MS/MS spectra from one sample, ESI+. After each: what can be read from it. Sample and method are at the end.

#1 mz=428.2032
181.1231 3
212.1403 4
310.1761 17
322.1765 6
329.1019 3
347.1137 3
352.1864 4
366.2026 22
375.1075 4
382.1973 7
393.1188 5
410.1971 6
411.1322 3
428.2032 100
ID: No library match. Formula candidates: C19H30N3O8+, score 0.28. Elutes at 2.7 min.

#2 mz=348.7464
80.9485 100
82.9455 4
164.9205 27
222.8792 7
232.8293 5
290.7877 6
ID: Reads as inorganic or metal-containing ion. Confidence 0.80. Elutes at 0.8 min.

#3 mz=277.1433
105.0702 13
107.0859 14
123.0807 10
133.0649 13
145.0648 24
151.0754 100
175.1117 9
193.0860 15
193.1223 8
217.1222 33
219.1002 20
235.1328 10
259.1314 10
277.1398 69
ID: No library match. Formula: undetermined. Losses from the precursor: C2H4O2 to 217.1222. Low-mass fragments fit 145.0648 C10H9O+, 133.0649 C9H9O+, 107.0859 C8H11+, 105.0702 C8H9+. Elutes at 6.3 min.

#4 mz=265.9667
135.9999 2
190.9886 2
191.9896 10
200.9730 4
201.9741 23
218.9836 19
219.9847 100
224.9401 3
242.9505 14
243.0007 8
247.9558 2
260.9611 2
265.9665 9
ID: Reads as inorganic or metal-containing ion. Confidence 0.80. Elutes at 0.6 min.

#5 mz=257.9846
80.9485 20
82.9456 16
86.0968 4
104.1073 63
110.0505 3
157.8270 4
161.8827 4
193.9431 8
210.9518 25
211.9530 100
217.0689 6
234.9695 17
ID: Reads as inorganic or metal-containing ion. Confidence 0.80. Elutes at 0.6 min.

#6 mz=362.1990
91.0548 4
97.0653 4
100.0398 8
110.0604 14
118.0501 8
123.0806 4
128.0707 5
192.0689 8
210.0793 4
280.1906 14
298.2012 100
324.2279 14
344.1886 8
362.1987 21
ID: Tentative composition C20H28NO5+. Elutes at 6.1 min.

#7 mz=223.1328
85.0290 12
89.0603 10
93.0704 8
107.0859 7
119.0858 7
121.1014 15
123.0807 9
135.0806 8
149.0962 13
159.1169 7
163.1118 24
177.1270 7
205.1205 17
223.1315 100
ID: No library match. Formula: undetermined. Losses from the precursor: CH2O2 to 177.1270, C2H4O2 to 163.1118, CH2O2 + H2O to 159.1169. Low-mass fragments fit 163.1118 C11H15O+, 159.1169 C12H15+, 119.0858 C9H11+, 107.0859 C8H11+, 93.0704 C7H9+, 89.0603 C4H9O2+, 85.0290 C4H5O2+. Elutes at 3.2 min.

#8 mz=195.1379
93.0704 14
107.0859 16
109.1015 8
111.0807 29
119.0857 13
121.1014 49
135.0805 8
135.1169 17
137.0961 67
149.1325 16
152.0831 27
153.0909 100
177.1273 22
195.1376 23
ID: C12H19O2+; most likely C12H18O2 as [M+H]+. No structure assigned. Confidence 0.77. Elutes at 6.6 min.
Fragment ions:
  195.1376 = C12H19O2+ (precursor)
  177.1273 = C12H17O+
  153.0909 = C9H13O2+
  152.0831 = C9H12O2+•
  149.1325 = C11H17+
  135.1169 = C10H15+
  119.0857 = C9H11+
  111.0807 = C7H11O+
  109.1015 = C8H13+
  107.0859 = C8H11+
  93.0704 = C7H9+

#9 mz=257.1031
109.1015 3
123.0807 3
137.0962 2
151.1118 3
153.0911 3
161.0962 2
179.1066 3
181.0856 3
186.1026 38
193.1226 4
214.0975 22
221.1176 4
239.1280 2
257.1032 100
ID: [M+H]+ of C13H12N4O2; a weak lead is Lumiflavin, Cc1cc2nc3c(O)nc(=O)nc-3n(C)c2cc1C or something close to it. Confidence 0.52. Elutes at 4.4 min.
Fragment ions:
  257.1032 = C13H13N4O2+ (precursor)
  214.0975 = C12H12N3O+
  186.1026 = C11H12N3+
  161.0962 = C11H13O+
Ranked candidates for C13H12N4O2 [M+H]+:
  Lumiflavin, Cc1cc2nc3c(O)nc(=O)nc-3n(C)c2cc1C: 42%
  none of these: 58%

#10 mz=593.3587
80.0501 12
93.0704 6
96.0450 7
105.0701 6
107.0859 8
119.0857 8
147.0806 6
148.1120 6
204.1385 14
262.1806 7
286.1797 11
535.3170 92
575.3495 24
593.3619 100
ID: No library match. Formula candidates: C35H49N2O6+, score 0.90. If C35H49N2O6+: assigned ions: 575.3495 C35H47N2O5+, 535.3170 C32H43N2O5+, 262.1806 C16H24NO2+, 204.1385 C13H18NO+, 148.1120 C10H14N+, 147.0806 C10H11O+, 119.0857 C9H11+, 107.0859 C8H11+, 105.0701 C8H9+, 96.0450 C5H6NO+, 93.0704 C7H9+, 80.0501 C5H6N+. Losses from the precursor: H2O to 575.3495. Elutes at 6.9 min.

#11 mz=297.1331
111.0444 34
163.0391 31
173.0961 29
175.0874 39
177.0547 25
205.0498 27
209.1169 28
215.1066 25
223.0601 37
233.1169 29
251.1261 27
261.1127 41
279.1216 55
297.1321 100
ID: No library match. Formula: undetermined. Losses from the precursor: 2 H2O to 261.1127, CH2O2 + H2O to 233.1169. Low-mass fragments fit 173.0961 C12H13O+, 111.0444 C6H7O2+. Elutes at 4.4 min.

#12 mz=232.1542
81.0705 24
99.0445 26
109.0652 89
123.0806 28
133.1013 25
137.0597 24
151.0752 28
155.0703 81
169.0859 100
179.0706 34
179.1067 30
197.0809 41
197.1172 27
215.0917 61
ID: C11H22NO4+; most likely C11H18O4 as [M+NH4]+. No structure assigned. Confidence 0.86. Elutes at 3.1 min.
Fragment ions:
  197.1172 = C11H17O3+
  179.1067 = C11H15O2+
  169.0859 = C9H13O3+
  155.0703 = C8H11O3+
  151.0752 = C9H11O2+
  137.0597 = C8H9O2+
  109.0652 = C7H9O+
  99.0445 = C5H7O2+
  81.0705 = C6H9+

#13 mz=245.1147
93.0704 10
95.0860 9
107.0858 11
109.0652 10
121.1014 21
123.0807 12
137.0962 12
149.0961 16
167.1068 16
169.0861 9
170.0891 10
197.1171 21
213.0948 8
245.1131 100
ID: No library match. Formula: undetermined. Low-mass fragments fit 109.0652 C7H9O+, 107.0858 C8H11+, 95.0860 C7H11+, 93.0704 C7H9+. Elutes at 4.8 min.

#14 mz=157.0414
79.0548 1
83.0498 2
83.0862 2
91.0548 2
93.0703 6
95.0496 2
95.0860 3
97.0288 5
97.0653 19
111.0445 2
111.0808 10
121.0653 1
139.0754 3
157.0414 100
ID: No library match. Formula: undetermined. Low-mass fragments fit 121.0653 C8H9O+, 97.0653 C6H9O+, 95.0496 C6H7O+, 93.0703 C7H9+, 91.0548 C7H7+, 83.0498 C5H7O+, 79.0548 C6H7+. Elutes at 1.6 min.

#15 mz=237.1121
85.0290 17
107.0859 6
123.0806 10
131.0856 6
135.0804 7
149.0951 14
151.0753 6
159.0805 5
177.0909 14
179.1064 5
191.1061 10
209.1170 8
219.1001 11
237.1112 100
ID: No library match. Formula: undetermined. Losses from the precursor: CO to 209.1170, CH2O2 to 191.1061, C2H4O2 to 177.0909. Low-mass fragments fit 159.0805 C11H11O+, 131.0856 C10H11+, 107.0859 C8H11+, 85.0290 C4H5O2+. Elutes at 4.3 min.

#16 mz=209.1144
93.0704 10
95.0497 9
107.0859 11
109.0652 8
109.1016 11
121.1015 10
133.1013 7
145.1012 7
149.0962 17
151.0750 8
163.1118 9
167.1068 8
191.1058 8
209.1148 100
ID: C10H18NaO3+; most likely C10H18O3 as [M+Na]+. No structure assigned. Confidence 0.73. Elutes at 3.9 min.
Fragment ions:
  209.1148 = C10H18NaO3+ (precursor)
  167.1068 = C10H15O2+
  109.1016 = C8H13+
  109.0652 = C7H9O+
  107.0859 = C8H11+
  95.0497 = C6H7O+
  93.0704 = C7H9+

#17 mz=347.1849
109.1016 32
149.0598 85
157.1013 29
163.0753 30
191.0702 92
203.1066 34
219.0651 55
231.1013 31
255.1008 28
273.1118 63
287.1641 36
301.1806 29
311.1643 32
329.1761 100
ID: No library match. Formula: undetermined. Losses from the precursor: H2O to 329.1761, 2 H2O to 311.1643, CH2O2 to 301.1806, C2H4O2 to 287.1641. Low-mass fragments fit 157.1013 C12H13+, 109.1016 C8H13+. Elutes at 4.3 min.

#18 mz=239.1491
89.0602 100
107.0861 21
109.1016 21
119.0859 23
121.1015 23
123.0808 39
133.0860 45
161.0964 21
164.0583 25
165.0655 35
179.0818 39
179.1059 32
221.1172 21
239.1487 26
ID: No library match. Formula candidates: C10H23O6+, score 0.42. Low-mass fragments fit 89.0602 C4H9O2+. Elutes at 0.5 min.

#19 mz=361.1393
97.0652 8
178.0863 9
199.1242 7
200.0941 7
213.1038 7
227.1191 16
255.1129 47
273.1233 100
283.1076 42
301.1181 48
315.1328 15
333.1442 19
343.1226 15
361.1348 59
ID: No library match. Formula: undetermined. Losses from the precursor: C2H4O2 to 301.1181. Low-mass fragments fit 97.0652 C6H9O+. Elutes at 4.4 min.

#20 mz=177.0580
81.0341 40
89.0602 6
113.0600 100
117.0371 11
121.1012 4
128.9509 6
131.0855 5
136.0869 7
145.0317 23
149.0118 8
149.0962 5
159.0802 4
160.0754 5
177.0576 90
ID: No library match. Formula candidates: C7H13O3S+, score 0.90. If C7H13O3S+: peaks explained: 145.0317 C6H9O2S+, 117.0371 C5H9OS+, 113.0600 C6H9O2+, 89.0602 C4H9O2+, 81.0341 C5H5O+. Losses from the precursor: CH4O to 145.0317, C2H4O2 to 117.0371. Elutes at 2.3 min.

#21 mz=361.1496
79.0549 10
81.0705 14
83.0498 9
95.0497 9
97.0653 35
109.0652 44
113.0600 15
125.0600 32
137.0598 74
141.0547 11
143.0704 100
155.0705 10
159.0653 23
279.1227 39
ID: C16H25O9+; most likely C16H24O9 as [M+H]+. No structure assigned. Confidence 0.86. Elutes at 3.7 min.
Fragment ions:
  279.1227 = C15H19O5+
  159.0653 = C7H11O4+
  155.0705 = C8H11O3+
  143.0704 = C7H11O3+
  141.0547 = C7H9O3+
  137.0598 = C8H9O2+
  125.0600 = C7H9O2+
  113.0600 = C6H9O2+
  109.0652 = C7H9O+
  97.0653 = C6H9O+
  95.0497 = C6H7O+
  83.0498 = C5H7O+
  81.0705 = C6H9+
  79.0549 = C6H7+

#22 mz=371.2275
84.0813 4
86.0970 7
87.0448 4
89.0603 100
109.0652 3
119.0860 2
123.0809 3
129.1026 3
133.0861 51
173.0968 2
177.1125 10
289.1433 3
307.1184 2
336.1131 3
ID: Likely Octaethylene glycol, OCCOCCOCCOCCOCCOCCOCCOCCO or a close isomer (C16H34O9, [M+H]+). Confidence 0.75. Elutes at 3.8 min.
Fragment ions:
  177.1125 = C8H17O4+
  89.0603 = C4H9O2+
  87.0448 = C4H7O2+
Ranked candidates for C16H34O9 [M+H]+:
  Octaethylene glycol, OCCOCCOCCOCCOCCOCCOCCOCCO: 36%
  none of these: 64%

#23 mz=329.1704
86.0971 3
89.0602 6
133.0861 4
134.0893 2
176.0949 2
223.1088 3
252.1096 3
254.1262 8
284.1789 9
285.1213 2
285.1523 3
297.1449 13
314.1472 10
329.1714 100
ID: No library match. Formula: undetermined. Losses from the precursor: CH4O to 297.1449. Low-mass fragments fit 89.0602 C4H9O2+, 86.0971 C5H12N+. Elutes at 2.2 min.

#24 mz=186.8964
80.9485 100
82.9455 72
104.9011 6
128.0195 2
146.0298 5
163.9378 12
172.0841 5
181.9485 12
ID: Reads as inorganic or metal-containing ion. Confidence 0.65. Elutes at 0.6 min.

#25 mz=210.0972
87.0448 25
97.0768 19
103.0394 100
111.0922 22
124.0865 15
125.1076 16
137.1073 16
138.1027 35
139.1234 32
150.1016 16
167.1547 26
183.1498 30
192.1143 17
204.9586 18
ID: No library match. Formula: undetermined. Low-mass fragments fit 139.1234 C8H15N2+, 138.1027 C7H12N3+, 111.0922 C6H11N2+, 103.0394 C4H7O3+. Elutes at 0.5 min.

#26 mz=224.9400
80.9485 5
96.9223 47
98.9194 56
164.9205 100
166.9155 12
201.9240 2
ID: Reads as inorganic or metal-containing ion. Confidence 0.80. Elutes at 0.6 min.

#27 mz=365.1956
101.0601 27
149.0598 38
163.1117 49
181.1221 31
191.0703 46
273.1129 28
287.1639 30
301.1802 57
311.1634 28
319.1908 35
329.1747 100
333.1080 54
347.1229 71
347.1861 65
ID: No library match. Formula: undetermined. Losses from the precursor: H2O to 347.1861, 2 H2O to 329.1747, CH2O2 to 319.1908, CH2O2 + H2O to 301.1802. Low-mass fragments fit 163.1117 C11H15O+, 101.0601 C5H9O2+. Elutes at 4.2 min.

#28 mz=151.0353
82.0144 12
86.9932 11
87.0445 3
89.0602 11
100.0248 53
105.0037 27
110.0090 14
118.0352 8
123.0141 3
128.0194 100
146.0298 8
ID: Probably not a sample metabolite as such: magnesium adduct ion, MgC5H7N2O2+. Confidence 0.79. Elutes at 1.1 min.

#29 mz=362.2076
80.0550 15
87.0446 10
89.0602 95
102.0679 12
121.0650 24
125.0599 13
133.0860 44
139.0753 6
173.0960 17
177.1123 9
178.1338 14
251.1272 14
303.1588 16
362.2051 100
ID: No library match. Formula candidates: C19H28N3O4+, score 0.86. The first would be C19H27N3O4 as [M+H]+. If C19H28N3O4+: fragments: 178.1338 C10H16N3+, 173.0960 C12H13O+, 139.0753 C8H11O2+, 125.0599 C7H9O2+, 121.0650 C8H9O+, 87.0446 C4H7O2+. Elutes at 5.0 min.

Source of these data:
Source given for the study: environmental samples
MS platform: Q Exactive
Extract: PPL solid-phase extraction
Method: positive mode
Material: seawater dissolved organic matter
Dataset: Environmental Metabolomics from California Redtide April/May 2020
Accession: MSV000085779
